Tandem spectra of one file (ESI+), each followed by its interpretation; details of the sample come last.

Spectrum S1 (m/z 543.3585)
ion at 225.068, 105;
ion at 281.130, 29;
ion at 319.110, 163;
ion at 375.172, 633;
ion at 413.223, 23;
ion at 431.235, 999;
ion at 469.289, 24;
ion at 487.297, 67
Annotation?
Likely formula C33H51O4P ([M+H]+, ion C33H52O4P+). (p = 0.88). RT 27.6 min.
Assigned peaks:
  225.068 = C11H14O3P+
  319.110 = C17H20O4P+
  375.172 = C21H28O4P+
  431.235 = C25H36O4P+
  487.297 = C29H44O4P+ loss of C4H8

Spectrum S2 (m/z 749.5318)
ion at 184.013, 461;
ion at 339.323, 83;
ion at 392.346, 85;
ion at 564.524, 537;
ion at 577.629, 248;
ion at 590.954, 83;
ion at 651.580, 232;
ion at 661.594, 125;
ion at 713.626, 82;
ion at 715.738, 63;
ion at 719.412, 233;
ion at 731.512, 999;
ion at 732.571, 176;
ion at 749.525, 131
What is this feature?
Ion formula probably C40H78O10P+. This ion alone may not settle the call. RT 26.5 min.

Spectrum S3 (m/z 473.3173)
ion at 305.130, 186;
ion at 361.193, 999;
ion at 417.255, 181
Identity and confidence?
Ion formula probably C29H46O3P+. (p = 0.72). RT 27.5 min.
Assigned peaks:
  305.130 = C17H22O3P+
  361.193 = C21H30O3P+
  417.255 = C25H38O3P+ loss of C4H8
Ranked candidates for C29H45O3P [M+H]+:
  CC(C)(C)c1ccc(OP(C)(=O)Oc2ccc(C(C)(C)C)cc2C(C)(C)C)c(C(C)(C)C)c1 0.30
  bis(2,4-ditert-butylphenyl) methyl phosphite, COP(Oc1ccc(C(C)(C)C)cc1C(C)(C)C)Oc1ccc(C(C)(C)C)cc1C(C)(C)C 0.11
  Cc1cc(C(C)(C)C)c(OP(O)Oc2ccc(C(C)(C)C)cc2C(C)(C)C)c(C(C)(C)C)c1 0.04
  Cc1cc(C(C)(C)C)cc(C(C)(C)C)c1OP(O)Oc1ccc(C(C)(C)C)cc1C(C)(C)C 0.03
  something else 0.52

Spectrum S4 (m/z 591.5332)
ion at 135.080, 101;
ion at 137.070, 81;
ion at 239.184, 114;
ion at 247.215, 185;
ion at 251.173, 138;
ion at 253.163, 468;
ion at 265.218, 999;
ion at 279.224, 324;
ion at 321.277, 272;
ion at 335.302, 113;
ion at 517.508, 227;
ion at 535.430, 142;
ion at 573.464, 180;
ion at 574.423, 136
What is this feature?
The ion is C38H71O4+. This scan alone may not settle the call. RT 27.1 min.

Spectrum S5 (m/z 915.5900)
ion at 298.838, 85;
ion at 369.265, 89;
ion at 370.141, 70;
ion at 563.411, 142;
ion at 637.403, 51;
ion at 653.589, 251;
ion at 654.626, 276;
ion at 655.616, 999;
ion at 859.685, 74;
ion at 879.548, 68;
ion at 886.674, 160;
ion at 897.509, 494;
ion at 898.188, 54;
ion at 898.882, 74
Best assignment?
Likely the lipid PI 40:4 (C49H87O13P, [M+H]+). This scan alone may not settle the call. (p = 0.70). RT 27.1 min.
Assigned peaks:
  369.265 = C21H37O5+
  653.589 = C44H77O3+

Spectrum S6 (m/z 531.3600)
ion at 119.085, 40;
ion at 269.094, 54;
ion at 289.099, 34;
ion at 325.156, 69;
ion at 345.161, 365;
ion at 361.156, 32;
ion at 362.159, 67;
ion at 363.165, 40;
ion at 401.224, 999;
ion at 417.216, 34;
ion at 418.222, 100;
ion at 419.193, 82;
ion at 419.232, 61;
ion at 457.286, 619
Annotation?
Ion formula probably C32H52O4P+. This ion alone may not settle the call. (p = 0.58). RT 26.7 min.
Assigned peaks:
  269.094 = C13H18O4P+
  325.156 = C17H26O4P+
  345.161 = C20H26O3P+
  401.224 = C24H34O3P+
  457.286 = C28H42O3P+ loss of C4H10O

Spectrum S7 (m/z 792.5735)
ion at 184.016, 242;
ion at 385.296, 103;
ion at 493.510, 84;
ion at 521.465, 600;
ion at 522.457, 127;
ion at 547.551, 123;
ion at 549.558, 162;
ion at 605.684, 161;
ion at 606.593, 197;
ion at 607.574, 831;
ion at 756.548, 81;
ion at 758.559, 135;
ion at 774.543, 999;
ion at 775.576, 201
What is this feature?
[M+H]+ of PS 36:0, C42H82NO10P. RT 26.5 min.

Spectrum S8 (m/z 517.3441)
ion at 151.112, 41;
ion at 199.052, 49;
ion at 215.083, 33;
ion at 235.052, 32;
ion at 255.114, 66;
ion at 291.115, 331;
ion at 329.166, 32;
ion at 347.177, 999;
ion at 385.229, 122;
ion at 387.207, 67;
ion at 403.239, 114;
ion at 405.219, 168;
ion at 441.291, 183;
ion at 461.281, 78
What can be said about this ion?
Ion formula probably C31H50O4P+. (p = 0.55). RT 27.0 min.
Assigned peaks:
  151.112 = C10H15O+
  199.052 = C9H12O3P+
  255.114 = C13H20O3P+
  291.115 = C16H20O3P+
  347.177 = C20H28O3P+
  387.207 = C23H32O3P+
  403.239 = C24H36O3P+
  405.219 = C23H34O4P+
  461.281 = C27H42O4P+ loss of C4H8

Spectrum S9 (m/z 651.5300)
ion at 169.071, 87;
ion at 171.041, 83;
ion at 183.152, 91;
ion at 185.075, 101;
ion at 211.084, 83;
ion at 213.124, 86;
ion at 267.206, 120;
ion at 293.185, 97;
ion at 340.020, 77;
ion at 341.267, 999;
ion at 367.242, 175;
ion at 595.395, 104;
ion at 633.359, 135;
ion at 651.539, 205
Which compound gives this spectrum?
Likely formula C43H72O5 ([M+H-H2O]+, ion C43H71O4+). This scan alone may not settle the call. (p = 0.88). RT 27.0 min.
Assigned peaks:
  341.267 = C20H37O4+
  651.539 = C43H71O4+ (precursor)

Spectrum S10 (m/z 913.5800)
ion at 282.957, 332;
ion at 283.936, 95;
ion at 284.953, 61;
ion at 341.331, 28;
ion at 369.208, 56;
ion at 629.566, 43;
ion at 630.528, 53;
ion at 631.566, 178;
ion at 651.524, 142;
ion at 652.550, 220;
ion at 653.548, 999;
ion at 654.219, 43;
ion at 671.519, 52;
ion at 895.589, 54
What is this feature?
Likely formula C47H87O13P ([M+Na]+, ion C47H87NaO13P+). This scan alone may not settle the call. (p = 0.76). RT 27.5 min.

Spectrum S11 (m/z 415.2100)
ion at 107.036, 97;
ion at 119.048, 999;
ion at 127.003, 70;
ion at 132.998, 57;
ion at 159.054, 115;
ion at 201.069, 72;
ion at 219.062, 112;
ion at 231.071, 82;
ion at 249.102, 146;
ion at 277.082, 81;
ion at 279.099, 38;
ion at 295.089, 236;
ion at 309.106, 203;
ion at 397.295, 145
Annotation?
The ion is C24H31O6+. This scan alone may not settle the call. RT 27.6 min.

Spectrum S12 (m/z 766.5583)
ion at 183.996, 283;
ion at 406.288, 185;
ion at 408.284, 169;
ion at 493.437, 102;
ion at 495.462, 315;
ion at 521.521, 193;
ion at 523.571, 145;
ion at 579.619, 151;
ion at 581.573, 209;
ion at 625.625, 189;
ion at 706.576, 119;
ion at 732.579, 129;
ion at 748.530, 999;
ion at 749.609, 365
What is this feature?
Ion formula probably C40H81NO10P+. RT 27.4 min.

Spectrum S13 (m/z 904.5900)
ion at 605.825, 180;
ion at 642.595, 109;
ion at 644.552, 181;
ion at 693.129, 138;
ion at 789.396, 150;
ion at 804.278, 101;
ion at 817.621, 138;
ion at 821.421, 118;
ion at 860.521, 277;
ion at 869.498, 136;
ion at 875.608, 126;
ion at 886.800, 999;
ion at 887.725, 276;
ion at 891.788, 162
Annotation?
Ion formula probably C47H87NO13P+. Much of the strong signal is not assigned to this ion. RT 27.8 min.

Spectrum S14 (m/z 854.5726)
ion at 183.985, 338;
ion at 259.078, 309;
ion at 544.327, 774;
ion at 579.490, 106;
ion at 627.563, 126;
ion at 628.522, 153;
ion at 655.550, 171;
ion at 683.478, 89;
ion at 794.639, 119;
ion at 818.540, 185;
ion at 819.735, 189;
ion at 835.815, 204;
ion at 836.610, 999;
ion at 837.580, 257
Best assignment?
Ion formula probably C43H85NO13P+. RT 26.8 min.

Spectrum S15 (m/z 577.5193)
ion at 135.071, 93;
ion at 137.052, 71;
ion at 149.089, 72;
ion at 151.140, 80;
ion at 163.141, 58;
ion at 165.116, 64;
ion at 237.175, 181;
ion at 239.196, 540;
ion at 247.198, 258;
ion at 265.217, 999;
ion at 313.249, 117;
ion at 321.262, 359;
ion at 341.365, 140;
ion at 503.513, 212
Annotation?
Ion formula probably C37H69O4+. This scan alone may not settle the call. RT 27.0 min.

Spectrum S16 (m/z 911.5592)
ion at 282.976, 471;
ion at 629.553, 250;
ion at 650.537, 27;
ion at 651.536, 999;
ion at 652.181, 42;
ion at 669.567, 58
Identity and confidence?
Likely the lipid PI 38:3 (C47H85O13P, [M+Na]+). This scan alone may not settle the call. (p = 0.72). RT 27.3 min.
Assigned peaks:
  629.553 = C41H73O4+
  651.536 = C43H71O4+
  669.567 = C40H77O7+

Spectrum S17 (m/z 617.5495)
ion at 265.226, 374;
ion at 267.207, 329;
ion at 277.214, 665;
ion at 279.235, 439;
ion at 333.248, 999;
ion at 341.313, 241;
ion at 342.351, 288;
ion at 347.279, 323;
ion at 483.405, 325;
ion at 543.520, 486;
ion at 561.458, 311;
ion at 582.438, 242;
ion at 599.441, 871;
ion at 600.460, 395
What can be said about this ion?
Ion formula probably C40H73O4+. Much of the strong signal is not assigned to this ion. RT 27.7 min.

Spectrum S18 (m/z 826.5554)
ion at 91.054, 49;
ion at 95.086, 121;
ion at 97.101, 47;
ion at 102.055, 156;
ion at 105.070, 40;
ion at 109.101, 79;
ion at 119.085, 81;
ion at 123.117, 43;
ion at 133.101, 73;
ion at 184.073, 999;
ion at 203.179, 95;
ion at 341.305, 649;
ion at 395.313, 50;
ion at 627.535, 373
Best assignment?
Ion formula probably C45H81NO10P+. This scan alone may not settle the call. (p = 0.73). RT 27.5 min.
Assigned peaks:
  91.054 = C7H7+
  95.086 = C7H11+
  97.101 = C7H13+
  102.055 = C4H8NO2+
  105.070 = C8H9+
  109.101 = C8H13+
  119.085 = C9H11+
  123.117 = C9H15+
  133.101 = C10H13+
  184.073 = C5H15NO4P+
  203.179 = C15H23+
  341.305 = C21H41O3+
  627.535 = C41H71O4+
Ranked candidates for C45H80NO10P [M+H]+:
  CCCCCC=CCC=CCC=CCC=CCCCC(=O)OC(COC(=O)CCCCCCCCCCCCCCCCC)COP(=O)(O)OCCNCC(=O)O 0.15
  something else 0.85

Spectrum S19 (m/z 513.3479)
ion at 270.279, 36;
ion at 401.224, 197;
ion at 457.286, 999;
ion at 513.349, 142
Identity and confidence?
Ion formula probably C32H50O3P+. (p = 0.72). RT 26.7 min.
Assigned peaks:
  401.224 = C24H34O3P+
  457.286 = C28H42O3P+ loss of C4H8
  513.349 = C32H50O3P+ (precursor)
Ranked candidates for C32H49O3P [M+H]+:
  CC(C)COp1oc2c(C(C)(C)C)cc(C(C)(C)C)cc2c2cc(C(C)(C)C)cc(C(C)(C)C)c2o1 0.12
  CCCCOp1oc2c(C(C)(C)C)cc(C(C)(C)C)cc2c2cc(C(C)(C)C)cc(C(C)(C)C)c2o1 (in silico) 0.08
  CC(C)COp1oc2c(CC(C)C)cc(CC(C)C)cc2c2cc(CC(C)C)cc(CC(C)C)c2o1 0.04
  something else 0.76

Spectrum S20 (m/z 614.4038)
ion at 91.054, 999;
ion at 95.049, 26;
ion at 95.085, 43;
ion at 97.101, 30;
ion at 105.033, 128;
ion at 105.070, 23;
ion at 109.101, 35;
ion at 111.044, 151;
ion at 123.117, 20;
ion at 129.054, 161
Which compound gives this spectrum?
Likely formula C36H52O7 ([M+NH4]+, ion C36H56NO7+). (p = 0.87). RT 26.8 min.
Assigned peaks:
  91.054 = C7H7+
  95.085 = C7H11+
  105.033 = C7H5O+
  111.044 = C6H7O2+
  129.054 = C6H9O3+

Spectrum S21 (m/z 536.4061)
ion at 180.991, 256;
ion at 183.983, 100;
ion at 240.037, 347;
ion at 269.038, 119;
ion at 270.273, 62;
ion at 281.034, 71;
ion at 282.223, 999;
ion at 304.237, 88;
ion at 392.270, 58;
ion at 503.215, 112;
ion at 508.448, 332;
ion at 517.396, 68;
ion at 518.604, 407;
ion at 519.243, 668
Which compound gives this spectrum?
The ion is C28H59NO6P+. This scan alone may not settle the call. RT 26.7 min.

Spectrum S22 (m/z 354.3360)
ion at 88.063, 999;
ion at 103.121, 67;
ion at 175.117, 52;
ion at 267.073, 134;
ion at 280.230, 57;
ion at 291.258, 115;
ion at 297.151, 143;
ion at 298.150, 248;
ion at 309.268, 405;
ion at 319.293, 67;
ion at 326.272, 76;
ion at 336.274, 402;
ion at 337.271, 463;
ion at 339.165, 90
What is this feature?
Ion formula probably C22H44NO2+. This scan alone may not settle the call. Much of the strong signal is not assigned to this ion. RT 27.0 min.

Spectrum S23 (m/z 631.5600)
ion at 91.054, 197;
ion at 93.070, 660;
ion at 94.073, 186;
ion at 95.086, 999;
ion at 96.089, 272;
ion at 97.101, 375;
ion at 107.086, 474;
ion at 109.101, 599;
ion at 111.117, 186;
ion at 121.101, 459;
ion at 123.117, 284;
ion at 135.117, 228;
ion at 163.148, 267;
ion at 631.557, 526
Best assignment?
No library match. Candidate ion formulas, none certain: C36H75N2O6+, score 0.13. By mass alone: 163.148 C12H19+, 135.117 C10H15+, 123.117 C9H15+, 121.101 C9H13+, 111.117 C8H15+, 109.101 C8H13+, 107.086 C8H11+, 97.101 C7H13+, 95.086 C7H11+, 93.070 C7H9+, 91.054 C7H7+. RT 27.3 min.

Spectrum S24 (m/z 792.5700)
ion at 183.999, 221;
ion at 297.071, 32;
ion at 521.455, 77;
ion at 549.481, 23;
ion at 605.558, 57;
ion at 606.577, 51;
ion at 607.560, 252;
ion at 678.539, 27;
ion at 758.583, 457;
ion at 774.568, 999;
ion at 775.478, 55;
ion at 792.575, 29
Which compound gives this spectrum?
Ion formula probably C42H83NO10P+. This scan alone may not settle the call. RT 27.5 min.

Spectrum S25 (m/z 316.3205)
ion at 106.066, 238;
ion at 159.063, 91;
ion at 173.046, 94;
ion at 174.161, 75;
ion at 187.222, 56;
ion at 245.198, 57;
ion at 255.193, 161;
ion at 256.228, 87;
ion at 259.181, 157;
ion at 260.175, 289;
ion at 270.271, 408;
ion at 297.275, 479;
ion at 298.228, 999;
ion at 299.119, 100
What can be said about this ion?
Ion formula probably C19H42NO2+. Much of the strong signal is not assigned to this ion. RT 26.9 min.

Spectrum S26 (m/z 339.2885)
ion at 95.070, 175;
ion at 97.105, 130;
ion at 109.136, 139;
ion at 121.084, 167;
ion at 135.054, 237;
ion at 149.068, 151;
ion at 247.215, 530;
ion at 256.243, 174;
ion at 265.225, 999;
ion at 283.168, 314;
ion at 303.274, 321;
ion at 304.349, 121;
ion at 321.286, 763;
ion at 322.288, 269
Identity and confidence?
The ion is C21H39O3+. This scan alone may not settle the call. Much of the strong signal is not assigned to this ion. RT 26.9 min.

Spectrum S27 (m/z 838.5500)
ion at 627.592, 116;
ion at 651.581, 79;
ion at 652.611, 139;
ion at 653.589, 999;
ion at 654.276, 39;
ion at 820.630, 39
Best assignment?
Tentatively the lipid PS 40:6 (C46H78NO10P, [M+H]+). What was isolated is the M+2 isotope of that ion. (p = 0.68). RT 26.8 min.

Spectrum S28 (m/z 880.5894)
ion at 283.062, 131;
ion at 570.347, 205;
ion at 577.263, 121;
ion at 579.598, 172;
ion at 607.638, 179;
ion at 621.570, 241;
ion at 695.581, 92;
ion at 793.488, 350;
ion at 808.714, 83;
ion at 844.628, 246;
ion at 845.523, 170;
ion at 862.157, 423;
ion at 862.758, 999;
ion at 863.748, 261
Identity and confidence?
Ion formula probably C45H87NO13P+. Much of the strong signal is not assigned to this ion. RT 27.4 min.

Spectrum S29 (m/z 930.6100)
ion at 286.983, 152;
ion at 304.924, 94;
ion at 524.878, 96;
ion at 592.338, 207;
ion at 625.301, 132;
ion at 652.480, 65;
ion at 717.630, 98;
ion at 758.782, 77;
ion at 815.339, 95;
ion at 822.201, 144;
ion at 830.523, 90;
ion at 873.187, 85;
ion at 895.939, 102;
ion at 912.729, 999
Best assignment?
Ion formula probably C49H89NO13P+. This scan alone may not settle the call. Much of the strong signal is not assigned to this ion. RT 27.0 min.

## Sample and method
Sample origin: Homo sapiens
MS platform: LTQ Orbitrap Velos
Preparation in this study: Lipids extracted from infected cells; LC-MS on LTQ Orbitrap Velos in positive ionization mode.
Strain: 2B4
Method: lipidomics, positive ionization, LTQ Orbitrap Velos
Dose: MOI 5
Material: cells
Treatment: icSARS-CoV delta ORF6 mutant infection
Time: 48 h post-infection
Study: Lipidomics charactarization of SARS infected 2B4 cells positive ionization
